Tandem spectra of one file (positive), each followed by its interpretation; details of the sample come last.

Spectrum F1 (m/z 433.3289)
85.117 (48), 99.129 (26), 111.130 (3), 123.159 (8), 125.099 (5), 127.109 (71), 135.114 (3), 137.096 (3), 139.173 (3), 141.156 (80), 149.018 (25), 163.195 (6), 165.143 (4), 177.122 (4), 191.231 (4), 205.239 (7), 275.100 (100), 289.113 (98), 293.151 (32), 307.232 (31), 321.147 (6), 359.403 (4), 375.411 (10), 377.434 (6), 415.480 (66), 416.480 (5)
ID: Composition C27H45O4+; not identified further. This scan alone may not settle the call. Much of the strong signal is not assigned to this ion. Retention 3297 s.

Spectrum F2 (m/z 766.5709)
184.015 (100, C7H7NO3P+), 526.347 (10), 625.564 (26, C39H78O3P+)
ID: Likely the lipid PC 36:3 (C44H82NO8P, [M+H-H2O]+). Estimated probability 0.81. Retention 3321 s.

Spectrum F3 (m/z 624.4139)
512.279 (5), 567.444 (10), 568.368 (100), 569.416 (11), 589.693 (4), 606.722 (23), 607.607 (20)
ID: Tentative composition C38H59NO4P+. Another ion of the same compound would help confirm this. Retention 3323 s.

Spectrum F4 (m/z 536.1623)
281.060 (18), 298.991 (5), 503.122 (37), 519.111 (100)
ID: Reads as siloxane background ion. This scan alone may not settle the call. Estimated probability 0.93. Retention 3332 s.

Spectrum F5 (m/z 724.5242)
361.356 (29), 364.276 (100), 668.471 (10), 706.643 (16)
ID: Composition C41H75NO7P+; not identified further. Likely class: Glycerophospholipids. This scan alone may not settle the call. Estimated probability 0.98. Retention 3333 s.

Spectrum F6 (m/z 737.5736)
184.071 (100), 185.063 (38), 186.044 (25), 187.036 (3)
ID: Tentative composition C39H82N2O8P+. This scan alone may not settle the call. Retention 3335 s.

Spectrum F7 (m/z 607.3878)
439.201 (22, C26H32O4P+), 495.263 (100, C30H40O4P+), 551.326 (28, C34H48O4P+ (C4H8 lost))
ID: Ion C38H56O4P+, likely [M+H]+ of C38H55O4P; structure open. Estimated probability 0.88. Retention 3338 s.
Candidates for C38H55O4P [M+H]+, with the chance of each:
  CC(C)(C)c1ccc(OP(=O)(Oc2ccc(C(C)(C)C)cc2C(C)(C)C)Oc2ccc(C(C)(C)C)cc2C(C)(C)C)cc1 (in silico), p=0.16
  (2-tert-butylphenyl) bis(2,4-ditert-butylphenyl) phosphate, CC(C)(C)c1ccc(OP(=O)(Oc2ccccc2C(C)(C)C)Oc2ccc(C(C)(C)C)cc2C(C)(C)C)c(C(C)(C)C)c1, p=0.04
  something else, p=0.80

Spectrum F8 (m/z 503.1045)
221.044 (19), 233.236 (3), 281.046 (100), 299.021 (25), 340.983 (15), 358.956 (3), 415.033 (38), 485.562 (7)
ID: Reads as siloxane background ion. This scan alone may not settle the call. Estimated probability 0.93. Retention 3339 s.

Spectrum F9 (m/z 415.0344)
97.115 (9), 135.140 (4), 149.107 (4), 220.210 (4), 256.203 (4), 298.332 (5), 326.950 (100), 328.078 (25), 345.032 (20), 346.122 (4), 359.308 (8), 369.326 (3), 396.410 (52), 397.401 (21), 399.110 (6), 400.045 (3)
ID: Reads as inorganic or metal-containing ion. This scan alone may not settle the call. Estimated probability 0.78. Retention 3340 s.

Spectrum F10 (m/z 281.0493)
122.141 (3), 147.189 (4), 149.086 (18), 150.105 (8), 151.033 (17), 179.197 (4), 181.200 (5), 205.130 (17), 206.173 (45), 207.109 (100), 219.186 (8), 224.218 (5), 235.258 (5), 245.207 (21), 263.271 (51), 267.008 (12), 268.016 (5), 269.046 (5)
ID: Tentative composition C13H14ClN2OS+. This scan alone may not settle the call. Retention 3340 s.

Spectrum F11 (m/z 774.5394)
184.036 (8, C4H11NO5P+), 385.262 (32), 390.231 (100), 633.530 (5), 756.542 (15)
ID: Composition C45H77NO7P+; not identified further. This scan alone may not settle the call. Estimated probability 0.91. Retention 3345 s.

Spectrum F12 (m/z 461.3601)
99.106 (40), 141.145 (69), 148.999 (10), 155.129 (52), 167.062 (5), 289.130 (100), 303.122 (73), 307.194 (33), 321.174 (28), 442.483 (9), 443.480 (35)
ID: Composition C29H49O4+; not identified further. This scan alone may not settle the call. Much of the strong signal is not assigned to this ion. Retention 3350 s.

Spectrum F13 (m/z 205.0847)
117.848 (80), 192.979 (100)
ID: Tentative composition C12H13O3+. This scan alone may not settle the call. Retention 3352 s.

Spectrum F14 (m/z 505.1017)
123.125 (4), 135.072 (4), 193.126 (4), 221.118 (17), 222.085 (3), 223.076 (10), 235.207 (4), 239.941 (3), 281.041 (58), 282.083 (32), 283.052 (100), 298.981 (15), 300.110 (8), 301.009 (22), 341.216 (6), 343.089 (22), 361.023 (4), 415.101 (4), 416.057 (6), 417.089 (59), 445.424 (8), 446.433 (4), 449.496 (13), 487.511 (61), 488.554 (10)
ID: Reads as siloxane background ion. This scan alone may not settle the call. Estimated probability 0.93. Retention 3359 s.

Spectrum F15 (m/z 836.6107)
184.036 (100, C4H11NO5P+), 227.186 (6), 311.287 (12), 651.558 (12)
ID: Ion C48H87NO8P+, likely [M+H]+ of C48H86NO8P; structure open. Estimated probability 0.74. Retention 3362 s.

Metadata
Sample origin: Homo sapiens
Instrument: LTQ Orbitrap Velos
Time: 48 h
Extract: MPLEx chloroform phase (lipids)
Material: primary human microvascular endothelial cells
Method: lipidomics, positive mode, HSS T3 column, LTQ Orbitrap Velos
Treatment: icMERS-CoV infection
Dataset: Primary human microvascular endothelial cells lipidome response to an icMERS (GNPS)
